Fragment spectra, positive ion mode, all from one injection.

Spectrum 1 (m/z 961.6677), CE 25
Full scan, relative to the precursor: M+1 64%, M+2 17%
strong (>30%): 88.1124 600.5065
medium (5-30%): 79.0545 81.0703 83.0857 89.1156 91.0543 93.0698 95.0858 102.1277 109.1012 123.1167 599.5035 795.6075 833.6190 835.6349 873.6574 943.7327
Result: The ion is C61H94KO6+. Likely class: Glycerolipids. Another ion of the same compound would help confirm this. (p = 0.98). Eluted at 14.6 min.
Peak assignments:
  873.6574: C58H90KO3+ (C3H4O3 lost)
  835.6349: C55H88KO3+
  833.6190: C55H86KO3+
  795.6075: C52H84KO3+
  600.5065: C41H69K+•
  599.5035: C39H67O4+
  123.1167: C9H15+
  109.1012: C8H13+
  95.0858: C7H11+
  93.0698: C7H9+
  91.0543: C7H7+
  83.0857: C6H11+
  81.0703: C6H9+
  79.0545: C6H7+

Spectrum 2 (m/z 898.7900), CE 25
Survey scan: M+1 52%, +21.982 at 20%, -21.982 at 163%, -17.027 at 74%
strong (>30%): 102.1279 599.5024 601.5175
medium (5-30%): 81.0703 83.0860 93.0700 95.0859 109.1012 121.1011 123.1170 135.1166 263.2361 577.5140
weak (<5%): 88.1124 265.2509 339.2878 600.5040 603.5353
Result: Tentative composition C57H104NO6+. Likely class: Glycerolipids. (p = 0.80). Eluted at 14.7 min.
Peak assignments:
  603.5353: C39H71O4+
  601.5175: C39H69O4+
  599.5024: C39H67O4+
  135.1166: C10H15+
  123.1170: C9H15+
  121.1011: C9H13+
  109.1012: C8H13+
  95.0859: C7H11+
  93.0700: C7H9+
  83.0860: C6H11+
  81.0703: C6H9+

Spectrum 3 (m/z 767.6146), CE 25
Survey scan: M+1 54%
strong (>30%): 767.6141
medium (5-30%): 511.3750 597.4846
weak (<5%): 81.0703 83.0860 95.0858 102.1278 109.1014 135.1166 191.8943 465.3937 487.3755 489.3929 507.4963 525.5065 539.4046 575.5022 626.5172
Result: Tentative composition C47H84NaO6+. Eluted at 14.7 min.
Peak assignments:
  767.6141: C47H84NaO6+ (precursor)
  597.4846: C37H66NaO4+
  525.5065: C37H65O+
  511.3750: C31H52NaO4+
  487.3755: C29H52NaO4+
  135.1166: C10H15+
  109.1014: C8H13+
  95.0858: C7H11+
  83.0860: C6H11+
  81.0703: C6H9+

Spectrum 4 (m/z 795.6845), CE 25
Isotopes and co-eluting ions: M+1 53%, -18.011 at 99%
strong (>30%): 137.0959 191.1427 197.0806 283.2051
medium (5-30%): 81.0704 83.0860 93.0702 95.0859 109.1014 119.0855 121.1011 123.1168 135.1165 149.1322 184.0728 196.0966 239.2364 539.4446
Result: By mass alone: 149.1322 C11H17+, 135.1165 C10H15+, 123.1168 C9H15+, 121.1011 C9H13+, 119.0855 C9H11+, 109.1014 C8H13+, 95.0859 C7H11+, 93.0702 C7H9+, 83.0860 C6H11+, 81.0704 C6H9+. Eluted at 14.8 min.

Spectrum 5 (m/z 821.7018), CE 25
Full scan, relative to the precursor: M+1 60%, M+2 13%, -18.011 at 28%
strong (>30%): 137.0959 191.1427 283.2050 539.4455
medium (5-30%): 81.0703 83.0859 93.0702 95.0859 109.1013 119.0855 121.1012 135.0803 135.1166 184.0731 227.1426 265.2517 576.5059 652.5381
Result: By mass alone: 135.1166 C10H15+, 121.1012 C9H13+, 119.0855 C9H11+, 109.1013 C8H13+, 95.0859 C7H11+, 93.0702 C7H9+, 83.0859 C6H11+, 81.0703 C6H9+. Eluted at 14.8 min.

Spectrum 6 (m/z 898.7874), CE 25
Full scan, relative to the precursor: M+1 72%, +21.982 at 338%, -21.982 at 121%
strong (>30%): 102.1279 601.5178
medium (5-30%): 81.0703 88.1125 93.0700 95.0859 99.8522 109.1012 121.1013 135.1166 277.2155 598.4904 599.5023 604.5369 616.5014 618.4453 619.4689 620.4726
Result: Tentative composition C57H104NO6+. Likely class: Glycerolipids. (p = 0.80). Eluted at 15.0 min.
Peak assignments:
  601.5178: C39H69O4+
  599.5023: C39H67O4+
  135.1166: C10H15+
  121.1013: C9H13+
  109.1012: C8H13+
  95.0859: C7H11+
  93.0700: C7H9+
  81.0703: C6H9+

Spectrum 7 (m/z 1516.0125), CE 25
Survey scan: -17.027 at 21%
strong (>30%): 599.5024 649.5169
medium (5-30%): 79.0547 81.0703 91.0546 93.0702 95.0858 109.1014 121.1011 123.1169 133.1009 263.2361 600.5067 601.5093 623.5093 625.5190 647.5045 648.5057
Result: Tentative composition C85H146NO17P2+. What was isolated is the M+1 isotope of that ion. Eluted at 15.0 min.

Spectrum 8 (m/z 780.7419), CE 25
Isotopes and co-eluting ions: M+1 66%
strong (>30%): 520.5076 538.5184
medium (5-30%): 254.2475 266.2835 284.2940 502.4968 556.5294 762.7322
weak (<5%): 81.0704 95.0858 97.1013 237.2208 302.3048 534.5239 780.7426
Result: [M+H]+ of C49H97NO5; a weak lead is CCCCCCCCCCCCCCCC(O)C(CO)NC(=O)CC(CCCCCCCCCCCCC)OC(=O)CCCCCCCCCCCCCC or something close to it. Likely class: Fatty Acyls. (p = 0.52). Eluted at 15.1 min.
Possible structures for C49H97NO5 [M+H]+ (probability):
  CCCCCCCCCCCCCCCC(O)C(CO)NC(=O)CC(CCCCCCCCCCCCC)OC(=O)CCCCCCCCCCCCCC 0.39
  CCCCCCCCCCCCCCCC(O)C(CO)NC(=O)CCCCCCCCCCCCCCCOC(=O)CCCCCCCCCCCCCC 0.05
  something else 0.56
Peak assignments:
  780.7426: C49H98NO5+ (precursor)
  762.7322: C49H96NO4+ (H2O lost)
  556.5294: C34H70NO4+
  538.5184: C34H68NO3+
  520.5076: C34H66NO2+
  254.2475: C16H32NO+
  237.2208: C16H29O+

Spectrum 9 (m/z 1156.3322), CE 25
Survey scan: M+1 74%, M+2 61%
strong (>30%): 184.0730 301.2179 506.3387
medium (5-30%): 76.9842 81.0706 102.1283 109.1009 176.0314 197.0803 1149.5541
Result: By mass alone: 109.1009 C8H13+, 102.1283 C6H16N+, 81.0706 C6H9+. Eluted at 15.3 min.

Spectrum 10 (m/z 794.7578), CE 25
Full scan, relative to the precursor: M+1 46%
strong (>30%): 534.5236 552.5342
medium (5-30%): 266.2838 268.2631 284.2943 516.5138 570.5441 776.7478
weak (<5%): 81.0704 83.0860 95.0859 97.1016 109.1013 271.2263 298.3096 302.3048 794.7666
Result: C50H100NO5+; most likely C50H99NO5 as [M+H]+. No structure assigned. Likely class: Fatty Acyls. (p = 0.99). Eluted at 15.3 min.
Possible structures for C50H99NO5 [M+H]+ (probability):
  CCCCCCCCCCCCCCCC(O)C(CO)NC(=O)CC(CCCCCCCCCCCCCC)OC(=O)CCCCCCCCCCCCCC 0.30
  something else 0.70
Peak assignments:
  794.7666: C50H100NO5+ (precursor)
  776.7478: C50H98NO4+ (H2O lost)
  570.5441: C35H72NO4+
  552.5342: C35H70NO3+
  534.5236: C35H68NO2+
  284.2943: C18H38NO+
  268.2631: C17H34NO+
  266.2838: C18H36N+
  95.0859: C7H11+

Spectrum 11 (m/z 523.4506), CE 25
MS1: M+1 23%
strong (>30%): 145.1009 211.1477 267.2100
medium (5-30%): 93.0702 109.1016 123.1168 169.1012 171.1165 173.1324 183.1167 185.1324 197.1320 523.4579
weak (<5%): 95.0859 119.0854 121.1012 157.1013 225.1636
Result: The ion is C36H59O2+. (p = 0.96). Eluted at 15.5 min.
Possible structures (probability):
  CCCCCCCCCCCCCCCC(=O)OCC=C(C)C=CC=C(C)C#CC1=C(C)CCCC1(C)C as [M+H]+ (in silico) 0.07
  CCCCCCCCCCCCCCCC(=O)OCC=C(C)C(O)C#CC(C)=CCC1=C(C)CCCC1(C)C as [M+H-H2O]+ 0.03
  something else 0.90
Peak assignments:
  523.4579: C36H59O2+ (precursor)
  225.1636: C17H21+
  211.1477: C16H19+
  197.1320: C15H17+
  185.1324: C14H17+
  183.1167: C14H15+
  173.1324: C13H17+
  171.1165: C13H15+
  169.1012: C13H13+
  157.1013: C12H13+
  145.1009: C11H13+
  123.1168: C9H15+
  119.0854: C9H11+
  109.1016: C8H13+
  95.0859: C7H11+
  93.0702: C7H9+

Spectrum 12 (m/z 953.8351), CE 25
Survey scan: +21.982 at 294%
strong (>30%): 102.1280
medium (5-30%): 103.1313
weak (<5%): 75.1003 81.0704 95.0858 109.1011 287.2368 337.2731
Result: Tentative composition C61H110NO6+. What was isolated is the M+1 isotope of that ion. (p = 0.90). Eluted at 15.6 min.

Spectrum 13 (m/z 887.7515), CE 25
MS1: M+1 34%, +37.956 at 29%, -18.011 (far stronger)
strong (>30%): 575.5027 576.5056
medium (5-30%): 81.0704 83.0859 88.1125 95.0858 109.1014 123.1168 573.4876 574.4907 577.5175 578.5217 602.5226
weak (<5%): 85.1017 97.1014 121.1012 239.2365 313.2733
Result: Tentative composition C55H100NO7+. What was isolated is the M+1 isotope of that ion. Eluted at 15.6 min.

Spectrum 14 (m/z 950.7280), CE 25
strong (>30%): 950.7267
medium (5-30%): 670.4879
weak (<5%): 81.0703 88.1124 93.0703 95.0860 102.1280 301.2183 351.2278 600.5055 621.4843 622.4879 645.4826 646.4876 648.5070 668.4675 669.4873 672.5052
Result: The ion is C61H98NaO6+. What was isolated is the M+1 isotope of that ion. The spectrum may be mixed. Eluted at 15.6 min.

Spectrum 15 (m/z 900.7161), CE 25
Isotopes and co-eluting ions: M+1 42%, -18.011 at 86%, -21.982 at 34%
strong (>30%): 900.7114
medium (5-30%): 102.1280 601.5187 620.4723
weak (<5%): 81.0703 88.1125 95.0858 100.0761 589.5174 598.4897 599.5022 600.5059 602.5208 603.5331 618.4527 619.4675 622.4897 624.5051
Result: The ion is C57H96NaO6+. What was isolated is the M+1 isotope of that ion. Eluted at 15.6 min.

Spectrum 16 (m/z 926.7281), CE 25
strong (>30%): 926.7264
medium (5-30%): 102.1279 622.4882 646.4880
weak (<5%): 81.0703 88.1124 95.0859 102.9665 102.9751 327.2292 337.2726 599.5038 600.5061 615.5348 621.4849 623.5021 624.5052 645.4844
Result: The ion is C59H98NaO6+. What was isolated is the M+1 isotope of that ion. The spectrum may be mixed. Eluted at 15.7 min.

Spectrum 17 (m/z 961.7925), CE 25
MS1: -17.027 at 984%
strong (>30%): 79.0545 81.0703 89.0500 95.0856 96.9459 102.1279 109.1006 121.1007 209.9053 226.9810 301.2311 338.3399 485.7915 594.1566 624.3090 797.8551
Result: The ion is C61H105N2O6+. Another ion of the same compound would help confirm this. Eluted at 15.7 min.

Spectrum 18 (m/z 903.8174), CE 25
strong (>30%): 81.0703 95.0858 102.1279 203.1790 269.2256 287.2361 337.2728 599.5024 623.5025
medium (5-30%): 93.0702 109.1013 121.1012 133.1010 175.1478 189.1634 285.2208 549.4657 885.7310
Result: The ion is C57H108NO6+. Likely class: Glycerolipids. What was isolated is the M+1 isotope of that ion. (p = 0.97) The spectrum may be mixed. Eluted at 15.7 min.

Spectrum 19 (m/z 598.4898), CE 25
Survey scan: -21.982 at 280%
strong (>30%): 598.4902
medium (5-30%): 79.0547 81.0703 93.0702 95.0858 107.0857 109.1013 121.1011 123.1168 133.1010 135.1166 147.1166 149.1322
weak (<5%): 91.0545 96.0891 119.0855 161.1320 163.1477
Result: By mass alone: 163.1477 C12H19+, 149.1322 C11H17+, 147.1166 C11H15+, 135.1166 C10H15+, 133.1010 C10H13+, 123.1168 C9H15+, 121.1011 C9H13+, 119.0855 C9H11+, 109.1013 C8H13+, 107.0857 C8H11+, 95.0858 C7H11+, 93.0702 C7H9+, 91.0545 C7H7+, 81.0703 C6H9+, 79.0547 C6H7+. Commonly read as 91.0545 (benzyl or tropylium), though other structures fit. Eluted at 16.0 min.

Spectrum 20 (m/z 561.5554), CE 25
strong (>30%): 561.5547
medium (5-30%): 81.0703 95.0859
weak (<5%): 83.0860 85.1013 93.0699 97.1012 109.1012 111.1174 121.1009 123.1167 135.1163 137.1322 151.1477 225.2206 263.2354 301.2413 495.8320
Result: By mass alone: 137.1322 C10H17+, 123.1167 C9H15+, 121.1009 C9H13+, 111.1174 C8H15+, 109.1012 C8H13+, 97.1012 C7H13+, 95.0859 C7H11+, 93.0699 C7H9+, 85.1013 C6H13+, 83.0860 C6H11+, 81.0703 C6H9+. Eluted at 16.0 min.

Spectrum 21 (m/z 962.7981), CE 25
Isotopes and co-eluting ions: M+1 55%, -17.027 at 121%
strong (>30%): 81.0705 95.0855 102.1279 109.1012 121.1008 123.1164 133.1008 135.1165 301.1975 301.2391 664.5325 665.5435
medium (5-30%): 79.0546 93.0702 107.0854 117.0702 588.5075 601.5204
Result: Tentative composition C62H106NO6+. What was isolated is the M+2 isotope of that ion. (p = 0.74). Eluted at 16.0 min.

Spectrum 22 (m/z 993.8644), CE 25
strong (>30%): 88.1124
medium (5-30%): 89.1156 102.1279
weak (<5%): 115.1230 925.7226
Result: By mass alone: 102.1279 C6H16N+, 88.1124 C5H14N+. Eluted at 16.0 min.

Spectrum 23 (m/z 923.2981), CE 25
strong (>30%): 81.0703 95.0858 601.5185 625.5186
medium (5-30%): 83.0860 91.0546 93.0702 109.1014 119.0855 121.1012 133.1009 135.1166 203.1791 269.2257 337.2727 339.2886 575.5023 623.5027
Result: By mass alone: 135.1166 C10H15+, 133.1009 C10H13+, 121.1012 C9H13+, 119.0855 C9H11+, 109.1014 C8H13+, 95.0858 C7H11+, 93.0702 C7H9+, 91.0546 C7H7+, 83.0860 C6H11+, 81.0703 C6H9+. The spectrum may be mixed. Eluted at 16.1 min.

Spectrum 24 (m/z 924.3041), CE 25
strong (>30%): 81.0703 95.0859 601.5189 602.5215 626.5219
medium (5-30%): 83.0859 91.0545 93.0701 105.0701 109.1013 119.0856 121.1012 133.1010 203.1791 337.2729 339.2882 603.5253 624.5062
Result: By mass alone: 133.1010 C10H13+, 121.1012 C9H13+, 119.0856 C9H11+, 109.1013 C8H13+, 105.0701 C8H9+, 95.0859 C7H11+, 93.0701 C7H9+, 91.0545 C7H7+, 83.0859 C6H11+, 81.0703 C6H9+. Commonly read as 91.0545 (benzyl or tropylium), though other structures fit. The spectrum may be mixed. Eluted at 16.1 min.

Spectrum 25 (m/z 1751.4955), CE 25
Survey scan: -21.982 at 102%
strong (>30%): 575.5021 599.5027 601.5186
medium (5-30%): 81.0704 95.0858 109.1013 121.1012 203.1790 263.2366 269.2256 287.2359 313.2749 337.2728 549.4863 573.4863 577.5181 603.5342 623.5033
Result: The ion is C112H200NO12+. Another ion of the same compound would help confirm this. Much of the strong signal is not assigned to this ion. Eluted at 16.2 min.

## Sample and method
Species: Mus musculus
Mass spectrometer: Thermo Q Exactive Plus Orbitrap
Method: positive mode, reversed phase C18
Genotype: wild type
Treatment: 24 h fasting then N-acetylcysteine
Material: liver
Time: 3 h NAC
Run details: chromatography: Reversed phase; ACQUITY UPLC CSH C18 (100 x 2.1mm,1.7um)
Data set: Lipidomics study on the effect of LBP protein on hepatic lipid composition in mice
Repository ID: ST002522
